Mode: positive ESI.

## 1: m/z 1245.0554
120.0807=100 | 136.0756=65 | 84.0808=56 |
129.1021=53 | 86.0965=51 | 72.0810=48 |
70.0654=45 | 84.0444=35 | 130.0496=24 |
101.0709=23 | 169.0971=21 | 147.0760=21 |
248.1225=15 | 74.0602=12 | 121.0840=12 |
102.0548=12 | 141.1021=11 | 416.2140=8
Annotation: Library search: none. Formula: undetermined. It comes off at 405 s.

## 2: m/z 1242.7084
120.0807=100 <C8H10N+> | 136.0756=58 <C8H10NO+> | 86.0965=48 <C5H12N+> |
84.0808=44 <C5H10N+> | 129.1022=44 <C6H13N2O+> | 72.0810=42 <C4H10N+> |
70.0654=36 <C4H8N+> | 84.0444=35 <C4H6NO+> | 147.0763=34 <C5H11N2O3+> |
130.0499=27 <C5H8NO3+> | 101.0710=21 <C4H9N2O+> | 248.1241=20 |
169.0969=14 <C8H13N2O2+> | 416.2140=14 | 74.0603=12 <C3H8NO+> |
141.1021=10 <C7H13N2O+> | 91.0542=8 <C7H7+> | 173.1284=8 <C8H17N2O2+>
Annotation: Tentative composition C59H96N13O16+. It comes off at 414 s.

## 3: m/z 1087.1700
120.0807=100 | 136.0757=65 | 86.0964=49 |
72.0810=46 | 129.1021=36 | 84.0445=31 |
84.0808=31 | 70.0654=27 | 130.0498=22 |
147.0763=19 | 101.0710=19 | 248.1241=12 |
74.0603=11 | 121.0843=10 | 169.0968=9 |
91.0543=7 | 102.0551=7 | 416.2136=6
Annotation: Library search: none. Formula: undetermined. It comes off at 427 s.

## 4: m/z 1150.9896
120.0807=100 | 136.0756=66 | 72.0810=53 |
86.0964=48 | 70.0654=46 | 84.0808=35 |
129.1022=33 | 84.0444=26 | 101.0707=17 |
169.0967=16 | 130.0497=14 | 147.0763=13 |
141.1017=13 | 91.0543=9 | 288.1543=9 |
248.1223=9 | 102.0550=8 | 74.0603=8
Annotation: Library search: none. Formula: undetermined. It comes off at 429 s.

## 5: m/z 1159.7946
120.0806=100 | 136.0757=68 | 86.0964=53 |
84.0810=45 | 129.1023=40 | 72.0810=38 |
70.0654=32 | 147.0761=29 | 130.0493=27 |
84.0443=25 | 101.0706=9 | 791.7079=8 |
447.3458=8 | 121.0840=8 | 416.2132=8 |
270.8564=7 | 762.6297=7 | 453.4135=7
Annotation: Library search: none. Formula: undetermined. It comes off at 453 s.

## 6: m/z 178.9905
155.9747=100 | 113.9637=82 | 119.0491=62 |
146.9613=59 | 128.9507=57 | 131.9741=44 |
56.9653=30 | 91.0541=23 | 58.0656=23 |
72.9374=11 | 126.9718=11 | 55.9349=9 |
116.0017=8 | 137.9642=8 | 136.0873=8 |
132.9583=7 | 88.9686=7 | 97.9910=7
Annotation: Likely inorganic or metal-containing ion. It comes off at 529 s.

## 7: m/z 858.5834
184.0733=100 <C5H15NO4P+> | 86.0965=21 <C5H12N+> | 185.0767=12 |
124.9999=7 <C2H6O4P+> | 283.0207=6 <C8H12O9P+> | 146.9819=5
Annotation: Tentative composition C46H85NO11P+. Class: Glycerophospholipids. It comes off at 544 s.

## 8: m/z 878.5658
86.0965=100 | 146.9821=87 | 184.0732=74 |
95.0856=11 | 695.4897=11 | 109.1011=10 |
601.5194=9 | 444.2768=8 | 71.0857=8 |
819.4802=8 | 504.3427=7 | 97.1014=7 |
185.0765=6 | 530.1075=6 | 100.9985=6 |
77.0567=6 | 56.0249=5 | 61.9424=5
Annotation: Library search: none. Formula: undetermined. It comes off at 546 s.

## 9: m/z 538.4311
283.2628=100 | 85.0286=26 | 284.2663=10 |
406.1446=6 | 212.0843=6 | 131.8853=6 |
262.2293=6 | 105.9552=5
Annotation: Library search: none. Ranked ion formulas (unconfirmed): C28H60NO8+ (score 0.25, explains 66%). It comes off at 556 s.

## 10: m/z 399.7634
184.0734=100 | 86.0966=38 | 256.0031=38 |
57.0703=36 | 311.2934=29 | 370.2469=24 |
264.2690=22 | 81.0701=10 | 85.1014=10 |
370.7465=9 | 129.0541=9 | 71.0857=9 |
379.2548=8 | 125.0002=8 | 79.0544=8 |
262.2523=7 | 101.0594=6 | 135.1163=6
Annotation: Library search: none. Formula: undetermined. It comes off at 559 s.

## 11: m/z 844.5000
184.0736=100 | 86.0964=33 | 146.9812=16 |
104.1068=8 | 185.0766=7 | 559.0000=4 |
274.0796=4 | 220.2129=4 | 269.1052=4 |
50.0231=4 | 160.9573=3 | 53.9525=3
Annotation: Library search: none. Formula: undetermined. It comes off at 568 s.

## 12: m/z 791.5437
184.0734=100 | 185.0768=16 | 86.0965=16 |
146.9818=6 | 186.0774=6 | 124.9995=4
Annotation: Tentative composition C45H77NO8P+. It comes off at 584 s.

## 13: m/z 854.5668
146.9819=100 <C2H5NaO4P+> | 184.0734=89 | 86.0966=57 <C5H12N+> |
671.5005=43 | 795.4863=14 | 400.0505=10 |
81.0700=9 <C6H9+> | 427.8115=9 | 422.7979=9 |
642.3518=8 <C34H54NNaO7P+> | 611.4701=8 | 260.2594=8 <C15H34NO2+> |
414.7457=8 | 228.8080=7 | 55.0456=7 |
50.9462=5
Annotation: A weak lead: PC 40:7, C48H82NO8P, [M+Na]+. It comes off at 597 s.

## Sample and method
MS platform: Q Exactive
Run type: blank
Method: Kinetex 1.7 um C18
Data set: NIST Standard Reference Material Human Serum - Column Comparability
